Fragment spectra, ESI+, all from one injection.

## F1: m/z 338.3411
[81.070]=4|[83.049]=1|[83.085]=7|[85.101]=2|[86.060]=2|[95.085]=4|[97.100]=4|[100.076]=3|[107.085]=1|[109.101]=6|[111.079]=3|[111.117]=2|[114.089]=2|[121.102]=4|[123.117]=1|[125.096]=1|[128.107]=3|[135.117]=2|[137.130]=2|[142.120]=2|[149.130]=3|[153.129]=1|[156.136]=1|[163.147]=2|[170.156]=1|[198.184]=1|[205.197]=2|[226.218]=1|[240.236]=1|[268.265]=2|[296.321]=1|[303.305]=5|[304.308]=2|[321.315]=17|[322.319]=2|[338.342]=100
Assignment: Probably FA 22:1 amide, C22H43NO, as [M+H]+. Estimated probability 0.87. Observed at 681 s.
Peak assignments: 81.070 C6H9+; 83.049 C5H7O+; 83.085 C6H11+; 85.101 C6H13+; 86.060 C4H8NO+; 95.085 C7H11+; 100.076 C5H10NO+; 107.085 C8H11+; 109.101 C8H13+; 111.117 C8H15+; 121.102 C9H13+; 123.117 C9H15+; 125.096 C8H13O+; 128.107 C7H14NO+; 163.147 C12H19+ (C10H25NO lost); 198.184 C12H24NO+ (C10H20 lost); 303.305 C22H39+ (H2O + NH3 lost); 321.315 C22H41O+ (NH3 lost); 338.342 precursor

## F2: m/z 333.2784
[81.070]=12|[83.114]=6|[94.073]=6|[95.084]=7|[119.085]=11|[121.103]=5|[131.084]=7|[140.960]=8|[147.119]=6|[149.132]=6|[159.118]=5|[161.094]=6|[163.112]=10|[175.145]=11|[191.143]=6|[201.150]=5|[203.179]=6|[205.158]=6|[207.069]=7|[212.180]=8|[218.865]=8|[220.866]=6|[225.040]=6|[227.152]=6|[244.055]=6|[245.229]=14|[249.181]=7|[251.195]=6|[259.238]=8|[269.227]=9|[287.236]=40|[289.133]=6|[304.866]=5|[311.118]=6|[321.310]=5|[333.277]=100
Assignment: Ion formula C22H37O2+; adduct and structure open. Observed at 682 s.

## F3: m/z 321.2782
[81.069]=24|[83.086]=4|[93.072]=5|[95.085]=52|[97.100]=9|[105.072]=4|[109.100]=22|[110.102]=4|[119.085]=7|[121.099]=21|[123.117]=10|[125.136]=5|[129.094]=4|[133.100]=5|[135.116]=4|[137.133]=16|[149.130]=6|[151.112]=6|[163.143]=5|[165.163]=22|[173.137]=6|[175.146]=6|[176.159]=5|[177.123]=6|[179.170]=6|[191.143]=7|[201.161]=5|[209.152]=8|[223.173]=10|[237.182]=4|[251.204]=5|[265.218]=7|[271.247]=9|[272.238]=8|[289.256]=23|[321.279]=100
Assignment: Ion formula C21H37O2+; adduct and structure open. A better scan would help confirm this. Estimated probability 0.94. Observed at 683 s.
Peak assignments: 83.086 C6H11+; 95.085 C7H11+; 97.100 C7H13+; 109.100 C8H13+; 119.085 C9H11+; 123.117 C9H15+ (C12H22O2 lost); 133.100 C10H13+ (C11H24O2 lost); 135.116 C10H15+ (C11H22O2 lost); 137.133 C10H17+ (C11H20O2 lost); 151.112 C10H15O+ (C11H22O lost); 165.163 C12H21+ (C9H16O2 lost); 191.143 C13H19O+ (C8H18O lost); 209.152 C13H21O2+ (C8H16 lost); 321.279 precursor

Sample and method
Organism: Homo sapiens
Acquired on: maXis 4G
Preparation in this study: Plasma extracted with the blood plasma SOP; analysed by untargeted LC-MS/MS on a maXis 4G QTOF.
Clinical group: liver cirrhosis
Material: blood plasma
Data set: Nobel twin study blood plasma
